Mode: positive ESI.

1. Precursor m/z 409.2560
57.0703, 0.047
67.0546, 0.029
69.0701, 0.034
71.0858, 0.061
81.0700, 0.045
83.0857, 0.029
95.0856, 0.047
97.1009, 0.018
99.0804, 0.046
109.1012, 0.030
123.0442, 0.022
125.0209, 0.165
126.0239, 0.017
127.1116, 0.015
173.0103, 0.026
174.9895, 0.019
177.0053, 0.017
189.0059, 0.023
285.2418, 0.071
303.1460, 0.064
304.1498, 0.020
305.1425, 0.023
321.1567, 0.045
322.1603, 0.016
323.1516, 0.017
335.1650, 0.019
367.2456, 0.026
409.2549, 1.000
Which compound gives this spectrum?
Precursor loses C2H2O to 367.2456. Fragments with one fitting formula: 127.1116 C8H15O+, 123.0442 C7H7O2+, 109.1012 C8H13+, 99.0804 C6H11O+, 97.1009 C7H13+, 95.0856 C7H11+, 83.0857 C6H11+, 81.0700 C6H9+, 71.0858 C5H11+, 69.0701 C5H9+, 67.0546 C5H7+, 57.0703 C4H9+. RT = 8.2 min

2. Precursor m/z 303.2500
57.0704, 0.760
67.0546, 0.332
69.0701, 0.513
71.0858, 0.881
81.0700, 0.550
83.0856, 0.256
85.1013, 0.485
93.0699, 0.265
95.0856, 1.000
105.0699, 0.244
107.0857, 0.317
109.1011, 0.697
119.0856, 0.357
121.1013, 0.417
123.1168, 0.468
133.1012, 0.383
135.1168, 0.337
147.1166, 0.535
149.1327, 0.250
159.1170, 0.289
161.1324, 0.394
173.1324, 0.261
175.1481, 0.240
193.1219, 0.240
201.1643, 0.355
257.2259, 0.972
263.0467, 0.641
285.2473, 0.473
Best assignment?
Fragments with one fitting formula: 95.0856 C7H11+, 93.0699 C7H9+, 85.1013 C6H13+, 83.0856 C6H11+, 81.0700 C6H9+, 71.0858 C5H11+, 69.0701 C5H9+, 67.0546 C5H7+, 57.0704 C4H9+. RT = 8.2 min

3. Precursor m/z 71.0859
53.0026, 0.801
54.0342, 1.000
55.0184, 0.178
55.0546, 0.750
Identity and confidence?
Composition C5H11+; not identified further. Possibly formed in the source. RT = 8.2 min

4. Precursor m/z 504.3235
57.0704, 0.262 "C4H9+"
263.0464, 0.187 "C13H12O4P+"
319.1090, 0.408 "C17H20O4P+"
375.1718, 1.000 "C21H28O4P+"
376.1750, 0.119
431.2342, 0.430 "C25H36O4P+ (C4H11N lost)"
432.2379, 0.068
487.2970, 0.236 "C29H44O4P+ (NH3 lost)"
What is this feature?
[M+NH4]+ of C29H43O4P; best candidate, uncertain: CC(C)(C)c1cc2c(c(C(C)(C)C)c1)OP(=O)(O)Oc1c(cc(C(C)(C)C)cc1C(C)(C)C)C2. RT = 8.2 min.
Possible structures for C29H43O4P [M+NH4]+ (probability): CC(C)(C)c1cc2c(c(C(C)(C)C)c1)OP(=O)(O)Oc1c(cc(C(C)(C)C)cc1C(C)(C)C)C2 (62%); not listed (38%)

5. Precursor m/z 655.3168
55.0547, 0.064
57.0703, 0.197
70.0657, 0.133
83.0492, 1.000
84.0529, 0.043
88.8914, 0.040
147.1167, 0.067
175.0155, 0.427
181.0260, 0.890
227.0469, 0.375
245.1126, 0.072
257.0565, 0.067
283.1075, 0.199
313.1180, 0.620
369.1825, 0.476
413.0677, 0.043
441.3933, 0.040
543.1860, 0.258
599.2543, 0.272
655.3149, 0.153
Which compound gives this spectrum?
Precursor loses C4H8 to 599.2543. Fragments with one fitting formula: 147.1167 C11H15+, 83.0492 C5H7O+, 70.0657 C4H8N+, 57.0703 C4H9+, 55.0547 C4H7+. Ranked ion formulas (unconfirmed): C40H44N2NaO5+, score 0.17. RT = 8.2 min

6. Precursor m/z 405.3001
67.0546, 0.227 "C5H7+"
81.0700, 0.377 "C6H9+"
91.0542, 0.164 "C7H7+"
93.0699, 0.226 "C7H9+"
95.0855, 0.347 "C7H11+"
105.0335, 0.363 "C7H5O+"
105.0698, 0.187 "C8H9+"
107.0854, 0.215 "C8H11+"
109.1012, 0.195 "C8H13+"
117.0698, 0.156 "C9H9+"
119.0855, 0.278 "C9H11+"
121.1011, 0.285 "C9H13+"
131.0855, 0.363 "C10H11+"
133.1011, 0.330 "C10H13+"
135.1167, 0.256 "C10H15+"
145.1012, 0.276 "C11H13+"
147.1168, 0.240 "C11H15+"
159.1169, 0.281 "C12H15+"
161.1325, 0.242 "C12H17+"
173.1325, 0.264 "C13H17+"
175.1480, 0.258 "C13H19+"
187.1480, 0.209 "C14H19+"
201.1635, 0.257 "C15H21+"
203.1792, 0.154 "C15H23+"
215.1793, 0.197 "C16H23+"
295.2417, 0.171 "C22H31+"
313.2520, 0.709 "C22H33O+ (C3H8O3 lost)"
405.2996, 1.000 "C25H41O4+ (precursor)"
What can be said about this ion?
C25H41O4+; most likely C25H40O4 as [M+H]+. No structure assigned. RT = 8.2 min

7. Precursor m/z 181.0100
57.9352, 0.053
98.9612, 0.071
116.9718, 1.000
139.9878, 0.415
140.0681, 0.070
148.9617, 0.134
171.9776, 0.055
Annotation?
Reads as inorganic or metal-containing ion. RT = 8.3 min

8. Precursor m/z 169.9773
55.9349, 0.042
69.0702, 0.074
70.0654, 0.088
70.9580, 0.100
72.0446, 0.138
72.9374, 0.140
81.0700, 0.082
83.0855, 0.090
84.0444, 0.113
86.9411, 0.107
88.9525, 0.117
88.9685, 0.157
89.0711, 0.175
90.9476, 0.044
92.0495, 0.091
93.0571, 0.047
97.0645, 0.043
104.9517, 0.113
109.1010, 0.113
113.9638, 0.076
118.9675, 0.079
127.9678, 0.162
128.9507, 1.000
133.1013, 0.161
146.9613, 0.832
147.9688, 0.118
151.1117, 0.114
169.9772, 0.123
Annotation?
Reads as inorganic or metal-containing ion. RT = 8.2 min

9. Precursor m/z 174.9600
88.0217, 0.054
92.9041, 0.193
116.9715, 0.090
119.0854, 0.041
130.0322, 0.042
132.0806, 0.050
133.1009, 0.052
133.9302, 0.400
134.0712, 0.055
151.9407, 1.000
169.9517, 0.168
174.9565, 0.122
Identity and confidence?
Reads as inorganic or metal-containing ion. A better scan would help confirm this. RT = 8.2 min

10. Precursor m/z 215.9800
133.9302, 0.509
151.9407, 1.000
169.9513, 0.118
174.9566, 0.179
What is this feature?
Reads as inorganic or metal-containing ion. RT = 8.3 min

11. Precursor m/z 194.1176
58.0656, 0.196 "C3H8N+"
67.0545, 0.039 "C5H7+"
71.9521, 0.092
81.0700, 0.067 "C6H9+"
89.0596, 0.026
95.0855, 0.072 "C7H11+ (C4H5NO2 lost)"
107.0489, 0.027 "C7H7O+ (C4H9NO lost)"
109.1009, 0.027 "C8H13+ (C3H3NO2 lost)"
111.9683, 0.120
111.9844, 0.031
112.9666, 0.091
112.9784, 0.036
129.9791, 0.055
130.9772, 0.041
130.9886, 0.047
131.0001, 0.027
135.0440, 0.562 "C8H7O2+ (C3H9N lost)"
135.1169, 0.028 "C10H15+ (CHNO2 lost)"
136.0478, 0.025
148.9774, 0.030
152.0815, 0.025
194.1173, 1.000 "C11H16NO2+ (precursor)"
Which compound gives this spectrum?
C11H16NO2+; most likely C11H16NO2 as [M]+. No structure assigned. RT = 8.2 min.
Possible structures for C11H16NO2 [M]+ (probability): (4-carboxyphenyl)methyl-trimethylazanium, C[N+](C)(C)Cc1ccc(C(=O)O)cc1 (42%); not listed (58%)

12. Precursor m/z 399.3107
55.0547, 0.095 "C4H7+"
57.0703, 1.000 "C4H9+"
67.0546, 0.189 "C5H7+"
69.0702, 0.186 "C5H9+"
71.0858, 0.807 "C5H11+"
81.0700, 0.519 "C6H9+"
83.0857, 0.229 "C6H11+"
85.1013, 0.475 "C6H13+"
95.0855, 0.644 "C7H11+"
97.1014, 0.116 "C7H13+"
99.0803, 0.136 "C6H11O+"
109.1012, 0.263 "C8H13+"
117.9593, 0.060
127.1117, 0.160 "C8H15O+"
137.1324, 0.106 "C10H17+"
155.1431, 0.683 "C10H19O+"
183.1740, 0.163 "C12H23O+"
184.0732, 0.098
215.1265, 0.062
243.1588, 0.177 "C13H23O4+"
271.1901, 0.936 "C15H27O4+"
272.1941, 0.075
299.2210, 0.449 "C17H31O4+"
359.1660, 0.106
Best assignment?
Best ion formula, uncertain: C23H43O5+. RT = 8.3 min

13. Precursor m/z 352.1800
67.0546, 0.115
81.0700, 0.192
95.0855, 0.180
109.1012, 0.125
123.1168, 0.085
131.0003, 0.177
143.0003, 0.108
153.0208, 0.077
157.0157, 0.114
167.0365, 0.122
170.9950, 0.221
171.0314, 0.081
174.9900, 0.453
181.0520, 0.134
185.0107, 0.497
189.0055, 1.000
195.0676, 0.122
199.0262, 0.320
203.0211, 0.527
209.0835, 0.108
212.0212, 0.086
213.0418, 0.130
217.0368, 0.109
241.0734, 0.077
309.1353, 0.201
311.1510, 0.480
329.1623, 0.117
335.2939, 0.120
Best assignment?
Reads as metal adduct ion. A better scan would help confirm this. RT = 8.3 min

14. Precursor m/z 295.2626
55.0547, 0.287 "C4H7+"
57.0704, 0.589 "C4H9+"
67.0546, 0.501 "C5H7+"
69.0702, 0.720 "C5H9+"
71.0858, 0.586 "C5H11+"
79.0544, 0.190 "C6H7+"
81.0700, 1.000 "C6H9+"
83.0856, 0.615 "C6H11+"
93.0699, 0.430 "C7H9+"
95.0855, 0.806 "C7H11+"
97.1012, 0.561 "C7H13+"
105.0698, 0.190 "C8H9+"
107.0855, 0.362 "C8H11+"
109.0647, 0.214 "C7H9O+"
109.1011, 0.565 "C8H13+"
111.1168, 0.231 "C8H15+"
119.0854, 0.250 "C9H11+"
121.1011, 0.556 "C9H13+"
123.1168, 0.326 "C9H15+"
133.1011, 0.302 "C10H13+"
135.1167, 0.309 "C10H15+"
141.1273, 0.199 "C9H17O+"
147.1168, 0.222 "C11H15+"
149.1325, 0.215 "C11H17+"
161.1325, 0.196 "C12H17+"
245.2262, 0.323 "C18H29+ (CH6O2 lost)"
263.2367, 0.271 "C18H31O+ (CH4O lost)"
277.2159, 0.594
Annotation?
Tentatively the lipid FA 18:1;O methyl ester (C19H36O3, [M+H-H2O]+). RT = 8.1 min

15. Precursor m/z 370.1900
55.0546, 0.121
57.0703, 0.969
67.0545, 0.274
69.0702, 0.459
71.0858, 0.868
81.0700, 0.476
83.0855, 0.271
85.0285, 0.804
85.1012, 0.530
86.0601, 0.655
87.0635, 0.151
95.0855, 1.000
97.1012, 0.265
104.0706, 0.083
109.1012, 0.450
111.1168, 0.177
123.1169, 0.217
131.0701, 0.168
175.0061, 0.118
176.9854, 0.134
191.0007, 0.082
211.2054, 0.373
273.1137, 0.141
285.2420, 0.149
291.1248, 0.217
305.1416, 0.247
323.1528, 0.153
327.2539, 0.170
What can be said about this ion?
Fragments with one fitting formula: 131.0701 C6H11O3+, 123.1169 C9H15+, 111.1168 C8H15+, 109.1012 C8H13+, 104.0706 C4H10NO2+, 97.1012 C7H13+, 95.0855 C7H11+, 86.0601 C4H8NO+, 85.1012 C6H13+, 85.0285 C4H5O2+, 83.0855 C6H11+, 81.0700 C6H9+, 71.0858 C5H11+, 69.0702 C5H9+, 67.0545 C5H7+, 57.0703 C4H9+, 55.0546 C4H7+. RT = 8.2 min

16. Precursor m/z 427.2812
55.0547, 0.078 "C4H7+"
57.0704, 0.138 "C4H9+"
67.0546, 0.091 "C5H7+"
69.0702, 0.186 "C5H9+"
71.0858, 0.568 "C5H11+"
81.0699, 0.172 "C6H9+"
83.0856, 0.224 "C6H11+"
85.1012, 0.069 "C6H13+"
95.0854, 0.195 "C7H11+"
97.0647, 0.063 "C6H9O+"
97.1011, 0.158 "C7H13+"
99.0804, 0.586 "C6H11O+"
107.0852, 0.072 "C8H11+"
109.1010, 0.112 "C8H13+"
117.0909, 0.093 "C6H13O2+"
121.1010, 0.104 "C9H13+"
123.1167, 0.072 "C9H15+"
135.1170, 0.095 "C10H15+"
139.1112, 0.051 "C9H15O+"
149.1325, 0.070 "C11H17+"
173.1173, 0.383 "C9H17O3+"
219.2108, 0.063 "C16H27+"
237.2215, 0.092 "C16H29O+"
307.1935, 0.089
311.2573, 0.228 "C19H35O3+"
325.2043, 0.235
409.3310, 0.115
427.2827, 1.000 "C25H40NaO4+ (precursor)"
What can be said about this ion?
Tentatively the lipid MG 22:5 (C25H40O4, [M+Na]+). This ion alone may not settle the call. RT = 8.2 min

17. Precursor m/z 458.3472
57.0340, 0.045 "C3H5O+"
67.0546, 0.045 "C5H7+"
71.0494, 0.224 "C4H7O+"
71.0858, 0.139 "C5H11+"
81.0702, 0.081 "C6H9+"
89.0597, 0.062
95.0855, 0.095 "C7H11+"
99.0804, 0.158 "C6H11O+"
109.1011, 0.048 "C8H13+"
135.1168, 0.052 "C10H15+"
145.0859, 1.000 "C7H13O3+"
147.1168, 0.105 "C11H15+"
163.1482, 0.040 "C12H19+"
165.1272, 0.063 "C11H17O+"
173.1171, 0.041 "C9H17O3+"
243.2112, 0.049 "C18H27+"
261.2214, 0.046
279.2310, 0.147 "C18H31O2+"
353.2689, 0.165 "C21H37O4+"
423.3099, 0.327 "C25H43O5+ (H2O + NH3 lost)"
424.3146, 0.060
What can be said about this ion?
Best ion formula, uncertain: C25H48NO6+. RT = 8.2 min

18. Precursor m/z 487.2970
57.0703, 0.394 "C4H9+"
263.0464, 0.396 "C13H12O4P+"
319.1089, 0.523 "C17H20O4P+"
320.1121, 0.041
375.1718, 1.000 "C21H28O4P+"
376.1751, 0.115
431.2342, 0.192 "C25H36O4P+ (C4H8 lost)"
Annotation?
[M+H]+ of C29H43O4P; best candidate, uncertain: CC(C)(C)c1cc2c(c(C(C)(C)C)c1)OP(=O)(O)Oc1c(cc(C(C)(C)C)cc1C(C)(C)C)C2. RT = 8.2 min.
Possible structures for C29H43O4P [M+H]+ (probability): CC(C)(C)c1cc2c(c(C(C)(C)C)c1)OP(=O)(O)Oc1c(cc(C(C)(C)C)cc1C(C)(C)C)C2 (53%); CC(C)(C)c1ccc2c(C(C)(C)C)c1Cc1c(C(C)(C)C)ccc(c1C(C)(C)C)OP(=O)(O)O2 (4%); COP1(=O)Oc2c(cc(C(C)(C)C)cc2C(C)(C)C)-c2cc(C(C)(C)C)cc(C(C)(C)C)c2O1 (4%); CC(C)(C)c1cc2c(c(C(C)(C)C)c1)Cc1c(cc(C(C)(C)C)cc1C(C)(C)C)OP(=O)(O)O2 (4%); not listed (35%)

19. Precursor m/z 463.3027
67.0545, 0.006 "C5H7+"
71.0494, 0.014 "C4H7O+"
71.0858, 0.008 "C5H11+"
81.0699, 0.007 "C6H9+"
99.0804, 0.006 "C6H11O+"
127.0364, 0.021 "C4H8NaO3+"
145.0860, 0.034 "C7H13O3+"
184.9507, 0.006
263.1626, 0.007 "C14H24NaO3+"
291.1931, 0.015 "C16H28NaO3+"
319.2240, 0.147 "C18H32NaO3+"
320.2267, 0.013
337.2733, 0.015 "C21H37O3+"
359.2546, 0.006 "C21H36NaO3+"
375.2501, 0.038 "C21H36NaO4+ (C4H8O2 lost)"
463.3026, 1.000 "C25H44NaO6+ (precursor)"
Annotation?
Best ion formula, uncertain: C25H44NaO6+. RT = 8.3 min

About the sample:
Source given for the study: food fermentation metagenome
MS platform: Q Exactive
Preparation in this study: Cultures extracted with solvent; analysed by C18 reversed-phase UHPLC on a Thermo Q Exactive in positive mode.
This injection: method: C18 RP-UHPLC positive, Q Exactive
Title: cheese cultures - Jan 2018
